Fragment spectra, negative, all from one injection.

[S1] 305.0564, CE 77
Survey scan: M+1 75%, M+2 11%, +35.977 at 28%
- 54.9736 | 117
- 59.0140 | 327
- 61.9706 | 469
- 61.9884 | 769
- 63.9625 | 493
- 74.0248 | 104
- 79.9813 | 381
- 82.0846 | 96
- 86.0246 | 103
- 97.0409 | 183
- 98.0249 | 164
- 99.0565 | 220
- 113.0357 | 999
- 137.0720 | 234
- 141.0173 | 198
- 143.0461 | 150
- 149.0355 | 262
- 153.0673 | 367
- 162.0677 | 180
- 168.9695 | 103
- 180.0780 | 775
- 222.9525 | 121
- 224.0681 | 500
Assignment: Low-mass fragments fit 153.0673 C7H9N2O2-, 143.0461 C5H7N2O3-, 137.0720 C7H9N2O-, 113.0357 C4H5N2O2-, 99.0565 C4H7N2O-, 98.0249 C4H4NO2-, 97.0409 C4H5N2O-, 86.0246 C3H4NO2-, 74.0248 C2H4NO2-, 59.0140 C2H3O2-. Observed at 4.8 min.

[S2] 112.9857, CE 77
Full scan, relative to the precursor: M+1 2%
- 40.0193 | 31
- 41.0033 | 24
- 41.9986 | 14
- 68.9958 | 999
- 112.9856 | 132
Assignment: Likely Trifluoroacetic acid, O=C(O)C(F)(F)F (C2HF3O2, [M-H]-). Class: Carboxylic acids and derivatives. Confidence 0.82. Observed at 4.8 min.
Peak assignments: 68.9958 = CF3-; 112.9856 = C2F3O2- (precursor)
Possible structures for C2HF3O2 [M-H]- (probability): 82% Trifluoroacetic acid, O=C(O)C(F)(F)F; 18% not listed

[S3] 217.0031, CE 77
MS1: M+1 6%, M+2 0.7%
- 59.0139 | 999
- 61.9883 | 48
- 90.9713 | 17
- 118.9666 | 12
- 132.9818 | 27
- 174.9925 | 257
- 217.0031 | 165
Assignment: Losses from the precursor: C2H2O to 174.9925. Low-mass fragments fit 59.0139 C2H3O2-. Observed at 4.7 min.

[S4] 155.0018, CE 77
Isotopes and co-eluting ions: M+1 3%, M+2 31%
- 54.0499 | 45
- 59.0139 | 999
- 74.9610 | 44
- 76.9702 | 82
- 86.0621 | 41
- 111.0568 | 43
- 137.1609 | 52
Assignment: Best ion formula, uncertain: C3H7O5S-. This scan alone may not settle the call. Confidence 0.82. Observed at 4.7 min.
Peak assignments: 59.0139 = C2H3O2-; 76.9702 = CHO2S-

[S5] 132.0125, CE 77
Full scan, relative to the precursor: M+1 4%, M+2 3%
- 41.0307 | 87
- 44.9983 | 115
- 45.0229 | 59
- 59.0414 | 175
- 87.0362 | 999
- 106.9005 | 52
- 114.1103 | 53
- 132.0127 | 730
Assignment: Composition C4H6NO2S-; not identified further. This scan alone may not settle the call. Much of the strong signal is not assigned to this ion. Observed at 4.7 min.

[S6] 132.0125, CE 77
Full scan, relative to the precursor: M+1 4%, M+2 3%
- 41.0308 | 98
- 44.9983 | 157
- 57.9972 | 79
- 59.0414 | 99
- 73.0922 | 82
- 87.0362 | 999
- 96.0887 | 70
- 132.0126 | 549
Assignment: Composition C4H6NO2S-; not identified further. This scan alone may not settle the call. Much of the strong signal is not assigned to this ion. Observed at 4.8 min.

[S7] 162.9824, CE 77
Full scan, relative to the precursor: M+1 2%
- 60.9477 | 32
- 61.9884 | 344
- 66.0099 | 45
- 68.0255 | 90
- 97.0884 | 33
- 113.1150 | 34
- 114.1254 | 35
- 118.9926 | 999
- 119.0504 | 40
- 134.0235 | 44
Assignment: Best ion formula, uncertain: C3F5O2-. Confidence 0.87. Observed at 4.8 min.
Peak assignments: 118.9926 = C2F5-

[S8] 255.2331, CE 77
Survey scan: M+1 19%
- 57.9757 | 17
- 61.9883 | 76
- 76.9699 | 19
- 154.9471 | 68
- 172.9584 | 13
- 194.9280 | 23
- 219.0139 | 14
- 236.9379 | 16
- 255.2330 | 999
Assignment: Composition C16H31O2-; not identified further. Observed at 4.7 min.

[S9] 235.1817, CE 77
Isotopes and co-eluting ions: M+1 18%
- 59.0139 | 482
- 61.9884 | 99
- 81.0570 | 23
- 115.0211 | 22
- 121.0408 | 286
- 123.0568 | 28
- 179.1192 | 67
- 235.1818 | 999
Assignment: Losses from the precursor: C4H8 to 179.1192. Low-mass fragments fit 123.0568 C6H7N2O-. Observed at 4.7 min.

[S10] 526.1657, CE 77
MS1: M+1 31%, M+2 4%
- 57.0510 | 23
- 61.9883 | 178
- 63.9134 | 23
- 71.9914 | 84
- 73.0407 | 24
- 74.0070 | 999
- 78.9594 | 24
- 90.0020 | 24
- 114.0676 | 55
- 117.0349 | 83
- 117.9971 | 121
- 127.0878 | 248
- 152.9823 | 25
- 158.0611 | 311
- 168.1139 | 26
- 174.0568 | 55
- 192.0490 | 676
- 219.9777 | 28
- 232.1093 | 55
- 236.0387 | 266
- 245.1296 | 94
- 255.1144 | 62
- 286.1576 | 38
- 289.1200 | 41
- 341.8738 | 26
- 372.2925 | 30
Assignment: Best ion formula, uncertain: C26H28N3O7S-. Confidence 0.76. Observed at 4.7 min.
Peak assignments: 71.9914 = C2H2NS-; 74.0070 = C2H4NS-; 114.0676 = C4H8N3O-; 117.0349 = C8H5O-; 117.9971 = C3H4NO2S-; 127.0878 = C6H11N2O-; 158.0611 = C10H8NO-; 174.0568 = C10H8NO2-; 192.0490 = C10H10NOS-; 232.1093 = C12H14N3O2-; 236.0387 = C11H10NO3S-; 245.1296 = C14H17N2O2-; 255.1144 = C15H15N2O2-; 289.1200 = C15H17N2O4-

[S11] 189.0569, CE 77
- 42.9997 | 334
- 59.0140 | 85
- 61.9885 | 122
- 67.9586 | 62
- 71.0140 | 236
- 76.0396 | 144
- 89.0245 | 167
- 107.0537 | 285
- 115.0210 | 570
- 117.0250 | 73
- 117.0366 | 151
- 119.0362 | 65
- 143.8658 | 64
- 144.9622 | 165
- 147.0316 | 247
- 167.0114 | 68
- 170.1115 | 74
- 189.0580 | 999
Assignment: Losses from the precursor: C6H10O4 to 42.9997. Low-mass fragments fit 71.0140 C3H3O2-. The spectrum may be mixed. Observed at 4.7 min.

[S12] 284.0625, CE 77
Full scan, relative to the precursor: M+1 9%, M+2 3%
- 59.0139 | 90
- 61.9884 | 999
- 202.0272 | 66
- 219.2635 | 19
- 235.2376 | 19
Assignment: Best ion formula, uncertain: C8H14NO10-. Confidence 0.60. Observed at 4.7 min.
Peak assignments: 59.0139 = C2H3O2-

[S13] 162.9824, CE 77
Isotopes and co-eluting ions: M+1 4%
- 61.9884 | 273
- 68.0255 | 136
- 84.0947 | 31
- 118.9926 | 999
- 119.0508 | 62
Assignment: Best ion formula, uncertain: C3F5O2-. Confidence 0.87. Observed at 4.7 min.
Peak assignments: 118.9926 = C2F5-

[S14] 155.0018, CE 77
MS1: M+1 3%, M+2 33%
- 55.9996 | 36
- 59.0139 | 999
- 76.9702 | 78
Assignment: Best ion formula, uncertain: C3H7O5S-. This scan alone may not settle the call. Confidence 0.82. Observed at 4.7 min.
Peak assignments: 59.0139 = C2H3O2-; 76.9702 = CHO2S-

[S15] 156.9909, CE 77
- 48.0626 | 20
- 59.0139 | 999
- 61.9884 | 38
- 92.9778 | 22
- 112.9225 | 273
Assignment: Losses from the precursor: H3PO4 to 59.0139. Low-mass fragments fit 59.0139 C2H3O2-. The spectrum may be mixed. Observed at 4.7 min.

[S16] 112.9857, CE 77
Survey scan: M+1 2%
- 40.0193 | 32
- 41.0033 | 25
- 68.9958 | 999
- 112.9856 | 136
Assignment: Likely Trifluoroacetic acid, O=C(O)C(F)(F)F (C2HF3O2, [M-H]-). Class: Carboxylic acids and derivatives. Confidence 0.82. Observed at 4.7 min.
Peak assignments: 68.9958 = CF3-; 112.9856 = C2F3O2- (precursor)
Possible structures for C2HF3O2 [M-H]- (probability): 82% Trifluoroacetic acid, O=C(O)C(F)(F)F; 18% not listed

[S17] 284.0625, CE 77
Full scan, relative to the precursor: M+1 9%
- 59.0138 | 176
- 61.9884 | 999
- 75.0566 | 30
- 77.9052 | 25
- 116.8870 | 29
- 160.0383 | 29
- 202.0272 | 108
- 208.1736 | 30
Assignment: Best ion formula, uncertain: C8H14NO10-. Confidence 0.60. Observed at 4.7 min.
Peak assignments: 59.0138 = C2H3O2-

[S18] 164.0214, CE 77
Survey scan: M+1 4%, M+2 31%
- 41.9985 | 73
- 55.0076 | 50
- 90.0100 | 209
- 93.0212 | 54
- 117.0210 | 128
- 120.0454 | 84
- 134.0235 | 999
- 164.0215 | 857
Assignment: Composition C5H2N5O2-; not identified further. Observed at 4.7 min.

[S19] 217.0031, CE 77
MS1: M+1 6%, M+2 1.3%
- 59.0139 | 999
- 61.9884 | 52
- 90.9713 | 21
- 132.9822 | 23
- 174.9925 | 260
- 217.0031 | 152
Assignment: Losses from the precursor: C2H2O to 174.9925. Low-mass fragments fit 59.0139 C2H3O2-. Formula candidates: C4H11O6P2- (score 0.09, explains 57%). Observed at 4.8 min.

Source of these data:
Sample origin: Mus musculus
Mass spectrometer: Thermo orbitrap exploris 240
Time: 6 h
Treatment: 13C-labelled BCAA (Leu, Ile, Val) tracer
Genotype: MBC knockout
Material: differentiated brown adipocytes
Sample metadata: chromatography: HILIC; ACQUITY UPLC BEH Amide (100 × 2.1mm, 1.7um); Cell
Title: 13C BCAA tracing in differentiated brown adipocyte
